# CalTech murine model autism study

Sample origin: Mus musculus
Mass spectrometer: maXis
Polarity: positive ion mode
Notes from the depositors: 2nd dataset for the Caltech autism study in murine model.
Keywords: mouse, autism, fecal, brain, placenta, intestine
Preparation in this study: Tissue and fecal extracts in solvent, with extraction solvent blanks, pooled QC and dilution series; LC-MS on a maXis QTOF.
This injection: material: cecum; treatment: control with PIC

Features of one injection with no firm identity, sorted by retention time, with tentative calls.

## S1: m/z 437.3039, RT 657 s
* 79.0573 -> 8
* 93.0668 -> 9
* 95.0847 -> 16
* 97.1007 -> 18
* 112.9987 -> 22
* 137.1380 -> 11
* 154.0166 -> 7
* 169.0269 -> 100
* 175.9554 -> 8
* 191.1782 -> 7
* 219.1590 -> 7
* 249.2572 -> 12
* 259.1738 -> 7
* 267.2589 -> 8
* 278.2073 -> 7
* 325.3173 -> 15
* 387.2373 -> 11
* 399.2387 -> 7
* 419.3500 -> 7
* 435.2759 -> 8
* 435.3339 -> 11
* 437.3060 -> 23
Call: Fragments with one fitting formula: 97.1007 C7H13+. Candidate ion formulas, none certain: C22H46O6P+ (53% of fragment height).

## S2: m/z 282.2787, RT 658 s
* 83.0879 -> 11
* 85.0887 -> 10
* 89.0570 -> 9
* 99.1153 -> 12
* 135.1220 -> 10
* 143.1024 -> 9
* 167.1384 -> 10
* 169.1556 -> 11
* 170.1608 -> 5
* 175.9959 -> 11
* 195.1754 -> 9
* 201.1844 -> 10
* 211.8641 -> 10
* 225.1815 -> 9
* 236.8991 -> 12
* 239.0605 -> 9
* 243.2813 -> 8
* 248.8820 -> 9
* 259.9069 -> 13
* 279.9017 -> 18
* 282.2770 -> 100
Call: Ion formula probably C18H36NO+. This scan alone may not settle the call.

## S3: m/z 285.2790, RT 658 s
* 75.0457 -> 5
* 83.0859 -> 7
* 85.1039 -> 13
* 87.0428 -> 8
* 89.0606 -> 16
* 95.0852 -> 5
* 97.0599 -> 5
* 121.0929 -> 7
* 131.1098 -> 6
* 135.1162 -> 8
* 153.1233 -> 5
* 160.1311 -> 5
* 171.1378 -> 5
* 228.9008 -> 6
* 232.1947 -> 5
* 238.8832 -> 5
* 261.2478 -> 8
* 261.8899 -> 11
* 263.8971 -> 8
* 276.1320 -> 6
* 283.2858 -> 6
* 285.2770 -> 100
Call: Fragments: 171.1378 C10H19O2+, 135.1162 C10H15+, 95.0852 C7H11+, 87.0428 C4H7O2+, 83.0859 C6H11+. Ion formula probably C18H37O2+.

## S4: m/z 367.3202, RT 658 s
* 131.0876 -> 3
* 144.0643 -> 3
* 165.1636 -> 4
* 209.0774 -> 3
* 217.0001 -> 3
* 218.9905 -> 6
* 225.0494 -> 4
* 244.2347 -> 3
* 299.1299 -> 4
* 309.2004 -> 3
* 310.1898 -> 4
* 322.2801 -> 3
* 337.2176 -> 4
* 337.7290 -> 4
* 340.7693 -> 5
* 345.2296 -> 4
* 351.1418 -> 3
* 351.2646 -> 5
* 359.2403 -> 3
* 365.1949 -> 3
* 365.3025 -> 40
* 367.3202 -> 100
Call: Ion formula probably C21H44NaO3+. This scan alone may not settle the call.

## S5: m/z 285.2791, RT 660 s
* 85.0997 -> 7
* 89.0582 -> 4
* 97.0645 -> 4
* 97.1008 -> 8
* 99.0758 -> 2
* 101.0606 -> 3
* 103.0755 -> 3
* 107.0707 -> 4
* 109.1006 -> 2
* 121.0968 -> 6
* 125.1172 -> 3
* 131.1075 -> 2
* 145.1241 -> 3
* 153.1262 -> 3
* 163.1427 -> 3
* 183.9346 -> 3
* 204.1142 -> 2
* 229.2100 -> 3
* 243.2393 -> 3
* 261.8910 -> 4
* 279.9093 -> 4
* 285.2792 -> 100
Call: Peaks explained: 153.1262 C10H17O+, 109.1006 C8H13+, 103.0755 C5H11O2+, 101.0606 C5H9O2+, 97.1008 C7H13+, 97.0645 C6H9O+. Ion formula probably C18H37O2+.

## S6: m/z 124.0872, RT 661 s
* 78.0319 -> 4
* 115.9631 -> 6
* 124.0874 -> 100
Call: Composition C6H10N3+; not identified further. This scan alone may not settle the call.

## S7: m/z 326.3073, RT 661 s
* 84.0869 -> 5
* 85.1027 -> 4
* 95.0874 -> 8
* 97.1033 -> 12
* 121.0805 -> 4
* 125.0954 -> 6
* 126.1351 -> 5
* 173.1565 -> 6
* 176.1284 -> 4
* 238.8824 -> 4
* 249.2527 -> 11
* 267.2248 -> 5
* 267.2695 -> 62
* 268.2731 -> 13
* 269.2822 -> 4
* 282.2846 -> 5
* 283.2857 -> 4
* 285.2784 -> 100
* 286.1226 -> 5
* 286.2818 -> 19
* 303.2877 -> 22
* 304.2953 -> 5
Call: Composition C20H40NO2+; not identified further. This scan alone may not settle the call. Confidence 0.97.

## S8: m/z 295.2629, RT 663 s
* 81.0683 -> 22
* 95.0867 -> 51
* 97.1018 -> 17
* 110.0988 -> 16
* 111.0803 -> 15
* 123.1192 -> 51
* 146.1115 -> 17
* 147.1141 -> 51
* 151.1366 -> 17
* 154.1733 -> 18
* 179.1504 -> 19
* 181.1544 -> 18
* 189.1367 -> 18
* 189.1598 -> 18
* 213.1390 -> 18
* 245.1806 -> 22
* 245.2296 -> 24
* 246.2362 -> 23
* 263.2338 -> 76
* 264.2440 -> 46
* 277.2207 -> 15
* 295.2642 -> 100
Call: Ion formula probably C19H35O2+. Much of the strong signal is not assigned to this ion.

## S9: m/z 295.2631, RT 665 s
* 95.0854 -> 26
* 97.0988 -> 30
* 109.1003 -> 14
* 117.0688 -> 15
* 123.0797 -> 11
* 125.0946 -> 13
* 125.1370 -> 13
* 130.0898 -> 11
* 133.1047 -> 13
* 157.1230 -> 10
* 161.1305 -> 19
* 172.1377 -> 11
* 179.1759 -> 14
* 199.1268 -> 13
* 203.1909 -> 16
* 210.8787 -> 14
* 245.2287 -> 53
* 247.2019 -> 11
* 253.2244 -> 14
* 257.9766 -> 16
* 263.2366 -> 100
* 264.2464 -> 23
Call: Precursor loses CH4O to 263.2366. C19H35O2+; most likely C19H34O2 as [M+H]+. No structure assigned.

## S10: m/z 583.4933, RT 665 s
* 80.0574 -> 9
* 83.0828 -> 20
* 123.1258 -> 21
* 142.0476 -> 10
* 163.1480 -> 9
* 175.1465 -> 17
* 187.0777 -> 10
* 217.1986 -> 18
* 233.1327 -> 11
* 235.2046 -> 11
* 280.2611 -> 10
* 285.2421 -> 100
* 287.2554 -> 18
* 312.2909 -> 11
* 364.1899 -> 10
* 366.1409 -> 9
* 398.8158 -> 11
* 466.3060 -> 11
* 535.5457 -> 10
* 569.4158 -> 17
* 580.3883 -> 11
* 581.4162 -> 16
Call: Ion formula probably C35H67O6+.

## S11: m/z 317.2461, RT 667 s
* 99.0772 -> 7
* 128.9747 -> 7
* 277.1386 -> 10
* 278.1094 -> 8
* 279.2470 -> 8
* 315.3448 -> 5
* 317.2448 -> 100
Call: Composition C19H34NaO2+; not identified further. Another ion of the same compound would help confirm this.

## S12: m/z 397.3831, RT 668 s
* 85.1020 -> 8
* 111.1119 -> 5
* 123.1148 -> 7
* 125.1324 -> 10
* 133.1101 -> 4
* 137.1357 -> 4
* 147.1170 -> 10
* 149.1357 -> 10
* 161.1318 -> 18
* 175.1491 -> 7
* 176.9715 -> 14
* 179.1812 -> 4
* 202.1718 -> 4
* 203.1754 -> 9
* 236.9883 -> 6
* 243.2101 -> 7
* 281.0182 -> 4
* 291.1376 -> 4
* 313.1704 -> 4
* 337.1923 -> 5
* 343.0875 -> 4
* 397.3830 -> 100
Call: Ion formula probably C29H49+.

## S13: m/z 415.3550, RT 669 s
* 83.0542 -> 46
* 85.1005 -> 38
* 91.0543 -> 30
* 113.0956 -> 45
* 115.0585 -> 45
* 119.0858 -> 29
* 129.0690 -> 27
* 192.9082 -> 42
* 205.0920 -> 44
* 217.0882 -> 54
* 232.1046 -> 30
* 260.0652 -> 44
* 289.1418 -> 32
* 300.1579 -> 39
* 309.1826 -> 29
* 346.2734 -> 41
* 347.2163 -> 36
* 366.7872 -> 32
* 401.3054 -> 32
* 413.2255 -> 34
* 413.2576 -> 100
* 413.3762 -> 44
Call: Fragments with one fitting formula: 119.0858 C9H11+, 91.0543 C7H7+, 85.1005 C6H13+. Possible markers: 91.0543 (benzyl or tropylium).

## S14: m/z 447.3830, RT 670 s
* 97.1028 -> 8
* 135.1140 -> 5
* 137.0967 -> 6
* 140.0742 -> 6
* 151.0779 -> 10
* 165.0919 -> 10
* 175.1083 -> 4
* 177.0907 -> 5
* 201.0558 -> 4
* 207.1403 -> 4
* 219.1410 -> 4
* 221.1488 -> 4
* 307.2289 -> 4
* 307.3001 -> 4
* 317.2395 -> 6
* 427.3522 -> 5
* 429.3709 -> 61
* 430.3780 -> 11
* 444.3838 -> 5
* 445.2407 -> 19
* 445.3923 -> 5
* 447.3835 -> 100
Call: Precursor loses H2O to 429.3709. Ion formula probably C29H51O3+. Confidence 0.88.
Ranked candidates for C29H50O3 [M+H]+: Tocopherylquinone, CC1=C(C)C(=O)C(CCC(C)(O)CCCC(C)CCCC(C)CCCC(C)C)=C(C)C1=O (49%); CCCCCCCCCCCCCCCCC(C)(O)CCC1=C(C)C(=O)C(C)=C(C)C1=O (11%); something else (40%)

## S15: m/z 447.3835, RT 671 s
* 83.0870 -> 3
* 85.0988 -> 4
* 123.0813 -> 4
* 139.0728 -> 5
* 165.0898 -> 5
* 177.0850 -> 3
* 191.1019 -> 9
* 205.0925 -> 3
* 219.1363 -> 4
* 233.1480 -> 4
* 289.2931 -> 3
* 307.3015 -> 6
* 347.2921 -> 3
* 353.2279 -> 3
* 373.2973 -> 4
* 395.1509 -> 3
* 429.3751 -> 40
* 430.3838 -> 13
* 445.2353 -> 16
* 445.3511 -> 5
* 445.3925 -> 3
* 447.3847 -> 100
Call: Precursor loses H2O to 429.3751. Ion formula probably C29H51O3+. Confidence 0.87.
Ranked candidates for C29H50O3 [M+H]+: Tocopherylquinone, CC1=C(C)C(=O)C(CCC(C)(O)CCCC(C)CCCC(C)CCCC(C)C)=C(C)C1=O (46%); CCCCCCCCCCCCCCCCC(C)(O)CCC1=C(C)C(=O)C(C)=C(C)C1=O (6%); COC12CCC3(C)C4CCC5(C)C(C(C)CCCC(C)C)CCC5C4CCC3(O1)C(O)C2 (5%); CC(C)CCCC(C)C1CCC2C3CCC4C(CC(=O)O)C(O)CCC4(C)C3CCC12C (4%); CC1=C(C)C(=O)C(CCC(C)CCCC(C)CCCC(C)CCCC(C)(C)O)=C(C)C1=O (3%); something else (36%)
